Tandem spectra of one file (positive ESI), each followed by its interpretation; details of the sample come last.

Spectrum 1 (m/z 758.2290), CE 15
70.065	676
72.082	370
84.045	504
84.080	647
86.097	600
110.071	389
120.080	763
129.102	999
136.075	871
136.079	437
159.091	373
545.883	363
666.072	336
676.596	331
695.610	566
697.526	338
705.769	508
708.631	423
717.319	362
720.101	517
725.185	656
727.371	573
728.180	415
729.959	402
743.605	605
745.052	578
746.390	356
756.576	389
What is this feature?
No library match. No formula scored well. Small ions: 86.097 C5H12N+, 84.080 C5H10N+, 84.045 C4H6NO+, 72.082 C4H10N+, 70.065 C4H8N+. The spectrum may be mixed. tR 7.9 min.

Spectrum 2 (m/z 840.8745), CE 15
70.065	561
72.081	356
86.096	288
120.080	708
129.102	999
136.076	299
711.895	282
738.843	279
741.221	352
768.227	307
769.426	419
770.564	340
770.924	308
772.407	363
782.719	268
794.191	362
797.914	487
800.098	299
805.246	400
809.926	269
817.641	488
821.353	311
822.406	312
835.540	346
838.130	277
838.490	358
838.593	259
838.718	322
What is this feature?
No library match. No formula scored well. Small ions: 86.096 C5H12N+, 72.081 C4H10N+, 70.065 C4H8N+. The spectrum may be mixed. tR 7.8 min.

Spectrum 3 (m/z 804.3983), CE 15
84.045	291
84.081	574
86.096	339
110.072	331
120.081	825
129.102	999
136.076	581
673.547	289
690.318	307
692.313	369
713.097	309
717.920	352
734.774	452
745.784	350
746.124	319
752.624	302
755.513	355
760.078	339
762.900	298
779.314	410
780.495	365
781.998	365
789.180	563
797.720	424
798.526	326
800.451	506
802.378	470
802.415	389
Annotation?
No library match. No formula scored well. Small ions: 86.096 C5H12N+, 84.081 C5H10N+, 84.045 C4H6NO+. The spectrum may be mixed. tR 8.1 min.

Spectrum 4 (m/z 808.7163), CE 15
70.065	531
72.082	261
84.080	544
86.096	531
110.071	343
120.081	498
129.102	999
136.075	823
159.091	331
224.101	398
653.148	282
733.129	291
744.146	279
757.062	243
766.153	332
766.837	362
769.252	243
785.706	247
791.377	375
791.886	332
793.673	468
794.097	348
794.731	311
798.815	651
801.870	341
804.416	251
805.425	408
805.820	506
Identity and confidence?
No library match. No formula scored well. Small ions: 86.096 C5H12N+, 84.080 C5H10N+, 72.082 C4H10N+, 70.065 C4H8N+. The spectrum may be mixed. tR 8.0 min.

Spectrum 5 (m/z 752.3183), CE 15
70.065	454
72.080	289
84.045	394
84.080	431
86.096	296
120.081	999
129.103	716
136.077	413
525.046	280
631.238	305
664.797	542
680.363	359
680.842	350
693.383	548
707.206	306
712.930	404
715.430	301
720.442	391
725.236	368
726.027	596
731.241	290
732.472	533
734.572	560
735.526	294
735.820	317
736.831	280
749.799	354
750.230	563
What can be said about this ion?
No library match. No formula scored well. Small ions: 86.096 C5H12N+, 84.080 C5H10N+, 84.045 C4H6NO+, 72.080 C4H10N+, 70.065 C4H8N+. The spectrum may be mixed. tR 7.7 min.

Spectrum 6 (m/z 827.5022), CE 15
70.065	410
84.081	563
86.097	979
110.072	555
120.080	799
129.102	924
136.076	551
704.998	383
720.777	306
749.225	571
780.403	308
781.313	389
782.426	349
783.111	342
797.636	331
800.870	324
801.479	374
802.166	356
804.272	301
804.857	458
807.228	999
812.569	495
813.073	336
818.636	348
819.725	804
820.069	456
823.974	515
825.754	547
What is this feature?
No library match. No formula scored well. Small ions: 86.097 C5H12N+, 84.081 C5H10N+, 70.065 C4H8N+. The spectrum may be mixed. tR 8.4 min.

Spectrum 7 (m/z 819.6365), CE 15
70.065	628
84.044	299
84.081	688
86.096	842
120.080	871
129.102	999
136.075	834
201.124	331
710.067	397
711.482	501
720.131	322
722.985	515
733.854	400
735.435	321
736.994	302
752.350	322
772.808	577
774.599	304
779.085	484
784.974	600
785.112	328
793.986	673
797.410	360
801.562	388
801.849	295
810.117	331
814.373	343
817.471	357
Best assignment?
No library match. No formula scored well. Small ions: 86.096 C5H12N+, 84.081 C5H10N+, 70.065 C4H8N+. The spectrum may be mixed. tR 8.1 min.

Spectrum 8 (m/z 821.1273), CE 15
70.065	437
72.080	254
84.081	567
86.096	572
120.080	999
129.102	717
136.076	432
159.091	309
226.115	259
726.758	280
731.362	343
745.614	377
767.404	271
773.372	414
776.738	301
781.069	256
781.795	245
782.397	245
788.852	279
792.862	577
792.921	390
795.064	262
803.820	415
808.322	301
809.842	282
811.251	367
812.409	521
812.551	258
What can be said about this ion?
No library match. No formula scored well. Small ions: 86.096 C5H12N+, 84.081 C5H10N+, 72.080 C4H10N+, 70.065 C4H8N+. The spectrum may be mixed. tR 8.2 min.

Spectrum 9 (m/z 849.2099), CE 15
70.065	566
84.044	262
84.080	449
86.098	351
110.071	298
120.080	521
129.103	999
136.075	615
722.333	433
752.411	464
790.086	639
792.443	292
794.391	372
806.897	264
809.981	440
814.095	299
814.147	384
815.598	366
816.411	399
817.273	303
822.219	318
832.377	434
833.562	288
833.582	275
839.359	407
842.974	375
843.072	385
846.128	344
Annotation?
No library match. No formula scored well. Small ions: 86.098 C5H12N+, 84.080 C5H10N+, 70.065 C4H8N+. The spectrum may be mixed. tR 8.3 min.

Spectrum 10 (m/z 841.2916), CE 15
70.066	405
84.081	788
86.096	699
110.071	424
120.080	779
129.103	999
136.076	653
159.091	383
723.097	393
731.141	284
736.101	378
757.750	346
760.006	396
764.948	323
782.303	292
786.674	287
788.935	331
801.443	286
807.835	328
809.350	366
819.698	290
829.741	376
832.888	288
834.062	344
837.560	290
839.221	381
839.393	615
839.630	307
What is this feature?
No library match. No formula scored well. Small ions: 86.096 C5H12N+, 84.081 C5H10N+, 70.066 C4H8N+. The spectrum may be mixed. tR 8.3 min.

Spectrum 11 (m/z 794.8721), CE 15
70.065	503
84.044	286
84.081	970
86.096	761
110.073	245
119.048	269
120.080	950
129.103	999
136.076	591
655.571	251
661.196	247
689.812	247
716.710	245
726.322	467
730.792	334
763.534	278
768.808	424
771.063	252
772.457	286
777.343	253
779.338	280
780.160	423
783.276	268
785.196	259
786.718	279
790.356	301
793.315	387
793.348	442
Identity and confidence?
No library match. No formula scored well. Small ions: 86.096 C5H12N+, 84.081 C5H10N+, 70.065 C4H8N+. The spectrum may be mixed. tR 8.0 min.

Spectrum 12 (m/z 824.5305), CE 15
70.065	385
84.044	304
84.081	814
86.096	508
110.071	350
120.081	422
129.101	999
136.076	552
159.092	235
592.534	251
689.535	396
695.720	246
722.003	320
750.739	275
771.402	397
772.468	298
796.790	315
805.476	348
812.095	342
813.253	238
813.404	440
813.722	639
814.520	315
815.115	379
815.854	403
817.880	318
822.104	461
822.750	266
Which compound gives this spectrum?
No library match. No formula scored well. Small ions: 86.096 C5H12N+, 84.081 C5H10N+, 70.065 C4H8N+. The spectrum may be mixed. tR 8.1 min.

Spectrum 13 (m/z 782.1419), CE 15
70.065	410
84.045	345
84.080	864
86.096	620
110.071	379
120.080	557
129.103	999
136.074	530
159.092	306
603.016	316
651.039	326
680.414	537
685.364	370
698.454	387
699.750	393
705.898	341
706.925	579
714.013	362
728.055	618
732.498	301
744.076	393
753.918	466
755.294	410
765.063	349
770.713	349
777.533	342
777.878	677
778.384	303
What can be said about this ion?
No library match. No formula scored well. Small ions: 86.096 C5H12N+, 84.080 C5H10N+, 84.045 C4H6NO+, 70.065 C4H8N+. The spectrum may be mixed. tR 7.8 min.

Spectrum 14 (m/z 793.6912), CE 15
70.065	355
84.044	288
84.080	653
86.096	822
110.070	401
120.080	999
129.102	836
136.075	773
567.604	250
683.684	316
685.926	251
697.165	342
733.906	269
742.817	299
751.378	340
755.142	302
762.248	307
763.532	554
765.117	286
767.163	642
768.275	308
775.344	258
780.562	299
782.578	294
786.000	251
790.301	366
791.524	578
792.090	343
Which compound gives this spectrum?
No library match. No formula scored well. Small ions: 86.096 C5H12N+, 84.080 C5H10N+, 70.065 C4H8N+. The spectrum may be mixed. tR 7.8 min.

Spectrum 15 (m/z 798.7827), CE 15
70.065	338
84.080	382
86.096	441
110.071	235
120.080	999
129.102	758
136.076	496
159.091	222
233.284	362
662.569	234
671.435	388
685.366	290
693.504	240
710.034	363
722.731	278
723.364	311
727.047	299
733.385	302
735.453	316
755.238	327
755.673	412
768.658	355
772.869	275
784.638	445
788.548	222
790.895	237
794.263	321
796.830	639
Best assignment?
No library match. No formula scored well. Small ions: 86.096 C5H12N+, 84.080 C5H10N+, 70.065 C4H8N+. The spectrum may be mixed. tR 8.4 min.

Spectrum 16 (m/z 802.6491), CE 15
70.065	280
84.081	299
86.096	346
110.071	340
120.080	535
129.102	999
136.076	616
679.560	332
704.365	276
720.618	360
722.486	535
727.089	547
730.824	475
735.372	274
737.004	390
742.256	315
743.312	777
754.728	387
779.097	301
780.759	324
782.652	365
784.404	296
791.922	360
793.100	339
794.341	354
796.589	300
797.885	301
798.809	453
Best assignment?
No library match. No formula scored well. Small ions: 86.096 C5H12N+, 84.081 C5H10N+, 70.065 C4H8N+. The spectrum may be mixed. tR 8.0 min.

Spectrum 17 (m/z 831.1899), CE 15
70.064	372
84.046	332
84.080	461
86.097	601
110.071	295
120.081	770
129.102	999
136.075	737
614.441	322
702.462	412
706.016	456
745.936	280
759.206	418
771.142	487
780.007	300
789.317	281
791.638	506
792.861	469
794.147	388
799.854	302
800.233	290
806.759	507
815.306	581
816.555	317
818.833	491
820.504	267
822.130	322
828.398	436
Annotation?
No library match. No formula scored well. Small ions: 86.097 C5H12N+, 84.080 C5H10N+, 84.046 C4H6NO+, 70.064 C4H8N+. The spectrum may be mixed. tR 8.0 min.

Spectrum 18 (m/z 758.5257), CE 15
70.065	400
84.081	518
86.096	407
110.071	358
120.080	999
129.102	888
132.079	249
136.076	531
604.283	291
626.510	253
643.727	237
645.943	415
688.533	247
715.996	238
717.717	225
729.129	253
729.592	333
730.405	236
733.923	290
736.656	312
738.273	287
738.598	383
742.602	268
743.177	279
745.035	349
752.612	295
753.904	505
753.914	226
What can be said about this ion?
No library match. No formula scored well. Small ions: 86.096 C5H12N+, 84.081 C5H10N+, 70.065 C4H8N+. The spectrum may be mixed. tR 8.0 min.

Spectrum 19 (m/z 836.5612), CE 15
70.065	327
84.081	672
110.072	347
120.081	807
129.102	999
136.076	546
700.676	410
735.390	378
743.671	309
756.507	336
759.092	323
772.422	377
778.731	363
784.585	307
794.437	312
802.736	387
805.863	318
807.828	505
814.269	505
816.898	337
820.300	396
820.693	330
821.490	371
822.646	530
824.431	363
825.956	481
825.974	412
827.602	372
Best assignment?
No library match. No formula scored well. Small ions: 84.081 C5H10N+, 70.065 C4H8N+. The spectrum may be mixed. tR 7.8 min.

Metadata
Mass spectrometer: Waters SYNAPT G2-S
